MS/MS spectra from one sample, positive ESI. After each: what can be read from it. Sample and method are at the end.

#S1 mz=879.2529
mid, 5-20%: [161.058 [C8H10NaO2+],264.915,295.115 [C13H20NaO6+],347.089,366.147,509.145,560.449,630.673,697.786,733.242,863.300,876.427]
high, 20-50%: [331.095]
top, above 50% of base peak: [879.252 [precursor]]
-> Best ion formula, uncertain: C38H48NaO22+. Elutes at 3.1 min.

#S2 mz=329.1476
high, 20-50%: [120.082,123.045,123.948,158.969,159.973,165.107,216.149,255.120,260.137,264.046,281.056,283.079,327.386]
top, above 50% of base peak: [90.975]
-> By mass alone: 123.045 C7H7O2+, 120.082 C8H10N+. Commonly read as 120.082 (phenylalanine immonium), though other structures fit. Elutes at 10.3 min.

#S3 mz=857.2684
mid, 5-20%: [135.044 [C8H7O2+],185.058 [C12H9O2+],325.060 [C7H17O14+]]
high, 20-50%: [85.028 [C4H5O2+],127.038 [C6H7O3+],146.054,151.042,163.061 [C6H11O5+],233.082 [C13H13O4+],249.083,326.116,353.103 [C20H17O6+]]
top, above 50% of base peak: [145.051,325.112 [C12H21O10+]]
-> Best ion formula, uncertain: C38H49O22+. Elutes at 3.1 min.
Possible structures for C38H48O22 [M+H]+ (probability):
OCC1OC(OCC2OC(Oc3cc4c(cc3C3OCC5C(c6ccc7c(c6)OCO7)OCC35)OCO4)C(OC3OC(CO)C(O)C(O)C3O)C(O)C2O)C(O)C(O)C1O: 0.22
OCC1OC(OCC2OC(Oc3cc(C4OCC5C(c6ccc7c(c6)OCO7)OCC45)cc4c3OCO4)C(OC3OC(CO)C(O)C(O)C3O)C(O)C2O)C(O)C(O)C1O: 0.05
other: 0.73

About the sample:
Sample origin: Homo sapiens
Instrument: impact
Preparation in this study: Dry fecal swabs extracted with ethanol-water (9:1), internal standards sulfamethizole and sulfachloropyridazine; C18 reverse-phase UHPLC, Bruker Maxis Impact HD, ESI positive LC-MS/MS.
This injection: extract: ethanol-water (9:1); time: day 0; clinical group: healthy; material: feces; method: C18 reverse phase, ESI positive, Maxis Impact HD
Study: Malawi Legume Study
Accession: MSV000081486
